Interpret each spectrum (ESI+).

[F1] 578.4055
578.406 (100) precursor, 255.211 (13) C19H27+, 560.396 (7) C33H54NO6+, 161.133 (3) C12H17+, 256.215 (3), 561.399 (3), 435.273 (3) C25H39O6+, 114.093 (2) C6H12NO+, 273.222 (2) C19H29O+, 147.119 (1), 436.277 (1), 126.128 (1) C8H16N+, 173.131 (1), 124.114 (1) C8H14N+, 145.053 (1), 91.041 (1) C3H7O3+, 274.228 (1), 416.354 (1) C27H46NO2+
What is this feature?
[M+H]+ of C33H55NO7; probably CC1CCC2(NC1)OC1CC3C4CCC5CC(OC6OC(CO)C(O)C(O)C6O)CCC5(C)C4CCC3(C)C1C2C or a near isomer. Estimated probability 0.71. Retention 272 s.
Ranked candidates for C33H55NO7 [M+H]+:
CC1CCC2(NC1)OC1CC3C4CCC5CC(OC6OC(CO)C(O)C(O)C6O)CCC5(C)C4CCC3(C)C1C2C 0.71
something else 0.29

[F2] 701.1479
701.146 (100) precursor, 163.040 (93) C9H7O3+, 539.117 (72), 521.106 (36), 377.085 (35), 540.121 (22), 522.105 (14), 185.023 (13), 164.045 (13), 359.073 (12), 341.063 (9), 378.089 (9), 237.007 (7), 319.079 (6), 135.047 (5), 145.031 (5), 541.128 (5), 203.031 (5) C9H8NaO4+, 499.126 (5), 255.021 (5), 215.059 (4), 556.081 (4)
Annotation?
Tentatively 3,4,5-tricaffeoylquinic acid, O=C(C=Cc1ccc(O)c(O)c1)OC1CC(O)(C(=O)O)CC(OC(=O)C=Cc2ccc(O)c(O)c2)C1OC(=O)C=Cc1ccc(O)c(O)c1 (C34H30O15, [M+Na]+). Class: Organooxygen compounds. Estimated probability 0.52. Retention 275 s.
Ranked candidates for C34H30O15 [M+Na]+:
3,4,5-tricaffeoylquinic acid, O=C(C=Cc1ccc(O)c(O)c1)OC1CC(O)(C(=O)O)CC(OC(=O)C=Cc2ccc(O)c(O)c2)C1OC(=O)C=Cc1ccc(O)c(O)c1 0.52
1,3,5-Tricaffeoylquinic acid, O=C(C=Cc1ccc(O)c(O)c1)OC1CC(OC(=O)C=Cc2ccc(O)c(O)c2)(C(=O)O)CC(OC(=O)C=Cc2ccc(O)c(O)c2)C1O 0.11
O=C(C=Cc1ccc(O)c(O)c1)OC1CC(OC(=O)C=Cc2ccc(O)c(O)c2)(C(=O)O)CC(O)C1OC(=O)C=Cc1ccc(O)c(O)c1 0.05
O=C(C=Cc1ccc(O)c(O)c1)OC1CCC(O)(C(=O)O)C(OC(=O)C=Cc2ccc(O)c(O)c2)C1OC(=O)C=Cc1ccc(O)c(O)c1 0.05
something else 0.27

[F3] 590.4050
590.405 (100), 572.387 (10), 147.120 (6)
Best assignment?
Tentative composition C34H56NO7+. This scan alone may not settle the call. Retention 278 s.

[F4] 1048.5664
1048.569 (100) precursor, 430.369 (2) C28H48NO2+, 273.226 (2), 1030.545 (1), 592.421 (1) C34H58NO7+, 255.214 (1) C19H27+, 1032.529 (1)
Which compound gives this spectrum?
Tentative composition C51H86NO21+. This scan alone may not settle the call. Estimated probability 0.76. Retention 282 s.

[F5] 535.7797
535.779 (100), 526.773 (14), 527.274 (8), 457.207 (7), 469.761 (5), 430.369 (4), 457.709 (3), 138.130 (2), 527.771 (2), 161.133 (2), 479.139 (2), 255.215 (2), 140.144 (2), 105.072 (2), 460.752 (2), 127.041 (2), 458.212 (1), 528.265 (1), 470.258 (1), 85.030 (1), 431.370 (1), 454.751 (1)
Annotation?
Losses from the precursor: C2H5NO2 to 460.752. Fragments with one fitting formula: 140.144 C9H18N+, 138.130 C9H16N+, 85.030 C4H5O2+. No formula scored well. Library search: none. Retention 283 s.

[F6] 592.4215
592.422 (100) precursor, 574.412 (10) C34H56NO6+, 255.212 (7) C19H27+, 575.412 (6), 161.134 (2) C12H17+, 435.274 (2) C25H39O6+, 256.214 (1), 576.386 (1), 273.220 (1), 138.128 (1) C9H16N+, 84.081 (1) C5H10N+, 147.115 (1)
Annotation?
C34H58NO7+; most likely C34H57NO7 as [M+H]+. No structure assigned. Class: Steroids and steroid derivatives. Estimated probability 0.90. Retention 283 s.
Ranked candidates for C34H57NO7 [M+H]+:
CC1CCC2(OC3CC4C5CCC6CC(OC7OC(CO)C(O)C(O)C7O)CCC6(C)C5CCC4(C)C3C2C)N(C)C1 (in silico) 0.18
something else 0.82

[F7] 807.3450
613.266 (100), 490.197 (58), 614.269 (46), 491.203 (33), 337.118 (32), 645.293 (28), 522.224 (25), 492.212 (23), 450.202 (22), 325.119 (20) C18H17N2O4+, 449.194 (17), 523.230 (17), 166.086 (16) C9H12NO2+, 460.186 (16), 448.187 (14), 646.292 (13), 204.066 (12) C11H10NO3+, 338.121 (9), 461.193 (9), 451.205 (8), 478.199 (8), 357.148 (8)
What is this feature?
[M+H]+ of C41H50N4O13; a weak lead is C=CC1=C(C)C(Cc2[nH]c(C3c4[nH]c(Cc5[nH]c(C=O)c(C)c5CCOC5OC(CO)C(O)C(O)C5O)c(C)c4C(=O)C3C(=O)OC)c(CCC(=O)O)c2C)NC1=O or something close to it. Class: Tetrapyrroles and derivatives. Estimated probability 0.50. Retention 285 s.
Ranked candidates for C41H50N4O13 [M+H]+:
C=CC1=C(C)C(Cc2[nH]c(C3c4[nH]c(Cc5[nH]c(C=O)c(C)c5CCOC5OC(CO)C(O)C(O)C5O)c(C)c4C(=O)C3C(=O)OC)c(CCC(=O)O)c2C)NC1=O 0.50
something else 0.50

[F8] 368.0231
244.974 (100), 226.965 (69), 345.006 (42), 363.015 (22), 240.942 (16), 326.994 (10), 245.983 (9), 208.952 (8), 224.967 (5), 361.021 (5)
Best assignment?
Likely inorganic or metal-containing ion. Estimated probability 0.80. Retention 288 s.

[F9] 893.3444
613.265 (100), 614.270 (52), 645.291 (47), 490.196 (32), 646.290 (26), 522.225 (23), 492.210 (20), 491.204 (17), 337.118 (17), 523.220 (16), 449.195 (15), 450.205 (15), 460.187 (14), 615.278 (13), 166.087 (13) C9H12NO2+, 448.191 (11), 325.118 (11), 357.147 (10) C19H21N2O5+, 893.345 (9) precursor, 204.067 (8) C11H10NO3+, 478.197 (7), 738.245 (6) C37H40NO15+
Identity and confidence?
C44H53N4O16+; most likely C44H52N4O16 as [M+H]+. No structure assigned. Class: Tetrapyrroles and derivatives. Estimated probability 0.89. Retention 291 s.
Ranked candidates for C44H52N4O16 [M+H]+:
C=CC1=C(C)C(Cc2[nH]c(C3c4[nH]c(Cc5[nH]c(C=O)c(C)c5CCOC5OC(COC(=O)CC(=O)O)C(O)C(O)C5O)c(C)c4C(=O)C3C(=O)OC)c(CCC(=O)O)c2C)NC1=O (in silico) 0.15
something else 0.85

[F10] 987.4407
987.441 (100) precursor, 502.206 (3), 163.061 (2) C6H11O5+, 502.707 (2), 133.051 (2) C5H9O4+
What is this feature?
C45H72NaO22+; most likely C45H72O22 as [M+Na]+. No structure assigned. This ion alone may not settle the call. Estimated probability 0.88. Retention 298 s.

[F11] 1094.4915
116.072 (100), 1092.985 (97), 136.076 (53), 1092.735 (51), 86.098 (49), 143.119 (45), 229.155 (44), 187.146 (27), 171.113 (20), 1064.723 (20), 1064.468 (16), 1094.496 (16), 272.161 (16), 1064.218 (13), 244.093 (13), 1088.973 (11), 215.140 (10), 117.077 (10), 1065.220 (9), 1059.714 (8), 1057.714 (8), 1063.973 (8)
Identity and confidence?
Fragments with one fitting formula: 116.072 C5H10NO2+. No formula scored well. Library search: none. Retention 316 s.

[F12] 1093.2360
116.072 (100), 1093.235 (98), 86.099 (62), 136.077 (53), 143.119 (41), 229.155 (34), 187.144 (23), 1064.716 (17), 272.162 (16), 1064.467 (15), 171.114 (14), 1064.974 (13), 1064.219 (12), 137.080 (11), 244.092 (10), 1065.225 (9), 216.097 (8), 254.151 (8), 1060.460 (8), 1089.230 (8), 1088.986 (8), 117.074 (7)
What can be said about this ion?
Fragments with one fitting formula: 116.072 C5H10NO2+. No formula scored well. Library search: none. Retention 318 s.

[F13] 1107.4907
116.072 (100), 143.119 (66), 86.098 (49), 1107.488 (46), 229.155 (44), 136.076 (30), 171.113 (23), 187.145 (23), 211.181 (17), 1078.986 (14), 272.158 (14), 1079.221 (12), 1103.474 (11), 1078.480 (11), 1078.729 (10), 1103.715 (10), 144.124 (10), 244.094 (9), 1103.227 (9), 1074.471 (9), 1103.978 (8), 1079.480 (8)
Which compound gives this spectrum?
Fragments with one fitting formula: 116.072 C5H10NO2+, 86.098 C5H12N+. No formula scored well. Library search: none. Retention 318 s.

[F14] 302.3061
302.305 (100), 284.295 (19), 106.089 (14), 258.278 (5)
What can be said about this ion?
The ion is C18H40NO2+. This scan alone may not settle the call. Retention 385 s.

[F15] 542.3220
146.983 (100) C2H5NaO4P+, 337.274 (72), 483.249 (68) C23H41NaO7P+, 542.325 (27) precursor, 338.275 (26), 484.252 (24), 86.099 (7), 337.207 (6), 359.254 (5), 164.993 (5) C2H7NaO5P+, 104.110 (3), 95.087 (3), 240.097 (3), 339.283 (3), 360.258 (3), 473.199 (3), 81.073 (3), 121.102 (3), 485.256 (3), 184.077 (3)
Best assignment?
C26H50NNaO7P+; most likely C26H50NO7P as [M+Na]+. No structure assigned. Class: Glycerophospholipids. Estimated probability 1.00. Retention 402 s.

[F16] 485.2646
148.998 (100) C2H7NaO4P+, 337.274 (77), 485.263 (45) precursor, 338.274 (16), 109.102 (7) C8H13+, 359.253 (6), 223.033 (5), 95.087 (5) C7H11+, 377.263 (5), 147.117 (5) C11H15+, 137.134 (4) C10H17+, 119.087 (4), 167.010 (4), 105.071 (4), 133.101 (4), 161.130 (3), 91.055 (3), 339.284 (3), 149.136 (3), 81.071 (3), 125.095 (2), 360.262 (2)
What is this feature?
[M+Na]+ of C23H43O7P; a weak lead is CCCCCC=CCC=CCCCCCCCC(=O)OCC(O)COP(=O)(O)OCC or something close to it. Class: Glycerophospholipids. Estimated probability 0.52. Retention 442 s.
Ranked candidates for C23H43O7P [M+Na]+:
CCCCCC=CCC=CCCCCCCCC(=O)OCC(O)COP(=O)(O)OCC 0.35
CCCCCC=CCC=CCCCCCCCC(=O)OCC(O)COP(=O)(OC)OC (in silico) 0.07
something else 0.58

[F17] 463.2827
337.274 (100) C21H37O3+, 338.277 (22), 98.986 (10) H4O4P+, 155.011 (10) C3H8O5P+, 127.016 (9) C2H8O4P+, 95.087 (8) C7H11+, 183.042 (7) C5H12O5P+, 109.103 (5) C8H13+, 263.237 (5) C18H31O+, 81.071 (4) C6H9+, 201.053 (4), 123.119 (4), 147.118 (4), 119.086 (3), 133.102 (3), 107.087 (3), 121.103 (3), 161.132 (3), 339.279 (3), 175.149 (2), 135.119 (2), 137.133 (2)
What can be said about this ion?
[M+H]+ of C23H43O7P; a weak lead is CCCCCC=CCC=CCCCCCCCC(=O)OCC(O)COP(=O)(O)OCC or something close to it. Class: Glycerophospholipids. Estimated probability 0.53. Retention 443 s.
Ranked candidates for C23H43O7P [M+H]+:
CCCCCC=CCC=CCCCCCCCC(=O)OCC(O)COP(=O)(O)OCC 0.41
CCCCCC=CCC=CCCCCCCCC(=O)OC(CO)COP(=O)(O)OCC (in silico) 0.05
something else 0.54

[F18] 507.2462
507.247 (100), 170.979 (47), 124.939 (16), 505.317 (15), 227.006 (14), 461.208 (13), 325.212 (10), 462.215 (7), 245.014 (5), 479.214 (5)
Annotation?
Losses from the precursor: C2H4 to 479.214, C2H6O to 461.208. No formula scored well. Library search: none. Retention 443 s.

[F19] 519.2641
519.264 (100) precursor, 433.161 (4) C28H21N2O3+, 517.369 (1), 450.183 (1), 434.162 (1)
Identity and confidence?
Tentative composition C34H35N2O3+. Class: Benzopyrans. Estimated probability 0.64. Retention 473 s.
Ranked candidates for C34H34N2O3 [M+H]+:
CCN(CCC(C)C)c1ccc2c(c1)Oc1cc(C)c(Nc3ccccc3)cc1C21OC(=O)c2ccccc21 0.30
CCCCCN(CC)c1ccc2c(c1)Oc1cc(C)c(Nc3ccccc3)cc1C21OC(=O)c2ccccc21 0.11
CCCCCCN(C)c1ccc2c(c1)Oc1cc(C)c(Nc3ccccc3)cc1C21OC(=O)c2ccccc21 0.09
something else 0.50

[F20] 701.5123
575.503 (100), 576.508 (59), 313.268 (12), 183.044 (11), 577.514 (10), 573.478 (9), 239.236 (8) C16H31O+, 95.088 (8), 314.280 (7), 337.276 (7) C21H37O3+, 123.120 (6), 245.225 (6), 263.235 (5)
What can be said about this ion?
[M+H]+ of C39H73O8P; a weak lead is 1-palmitoyl-2-linoleoyl-glycero-3-phosphoethanol, CCCCCC=CCC=CCCCCCCCC(=O)OC(COC(=O)CCCCCCCCCCCCCCC)COP(=O)(O)OCC or something close to it. Class: Glycerophospholipids. Estimated probability 0.54. Retention 539 s.
Ranked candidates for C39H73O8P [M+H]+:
1-palmitoyl-2-linoleoyl-glycero-3-phosphoethanol, CCCCCC=CCC=CCCCCCCCC(=O)OC(COC(=O)CCCCCCCCCCCCCCC)COP(=O)(O)OCC 0.54
CCCCCC=CCC=CCCCCCCCC(=O)OCC(COP(=O)(O)OCC)OC(=O)CCCCCCCCCCCCCCC 0.13
CCCCCC=CCC=CCCCCCCCC(=O)OC(COC(=O)C(C)CCCCCCCCCCCCC)COP(=O)(O)OCC 0.03
something else 0.30

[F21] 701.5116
575.503 (100), 576.506 (54), 577.508 (12), 183.043 (10) C5H12O5P+, 313.275 (10) C19H37O3+, 239.235 (10), 263.241 (8) C18H31O+, 573.480 (8), 337.272 (8), 95.087 (6) C7H11+, 109.101 (5) C8H13+, 226.950 (5), 123.119 (4) C9H15+, 201.055 (4) C12H9O3+, 127.018 (4), 97.105 (4)
Annotation?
[M+H]+ of C39H73O8P; a weak lead is 1-palmitoyl-2-linoleoyl-glycero-3-phosphoethanol, CCCCCC=CCC=CCCCCCCCC(=O)OC(COC(=O)CCCCCCCCCCCCCCC)COP(=O)(O)OCC or something close to it. Class: Glycerophospholipids. Estimated probability 0.55. Retention 570 s.
Ranked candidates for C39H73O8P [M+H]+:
1-palmitoyl-2-linoleoyl-glycero-3-phosphoethanol, CCCCCC=CCC=CCCCCCCCC(=O)OC(COC(=O)CCCCCCCCCCCCCCC)COP(=O)(O)OCC 0.55
CCCCCC=CCC=CCCCCCCCC(=O)OCC(COP(=O)(O)OCC)OC(=O)CCCCCCCCCCCCCCC 0.13
CCCCCC=CCC=CCCCCCCCC(=O)OC(COC(=O)C(C)CCCCCCCCCCCCC)COP(=O)(O)OCC 0.03
something else 0.29

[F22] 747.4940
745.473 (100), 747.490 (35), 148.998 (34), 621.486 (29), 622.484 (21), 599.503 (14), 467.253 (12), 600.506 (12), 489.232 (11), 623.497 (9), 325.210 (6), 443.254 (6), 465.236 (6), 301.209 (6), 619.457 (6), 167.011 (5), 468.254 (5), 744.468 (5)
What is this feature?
The ion is C41H73NaO8P+. Retention 578 s.

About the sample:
Source given for the study: food metagenome
MS platform: maXis
Preparation in this study: Ethanol extraction (FoodOmics protocol); C18 reversed-phase UHPLC; Bruker maXis Impact qTOF, positive polarity, MS and MS/MS.
Method: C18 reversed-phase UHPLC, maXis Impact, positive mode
Time: Day 2
Extract: ethanol
Material: tomato
Title: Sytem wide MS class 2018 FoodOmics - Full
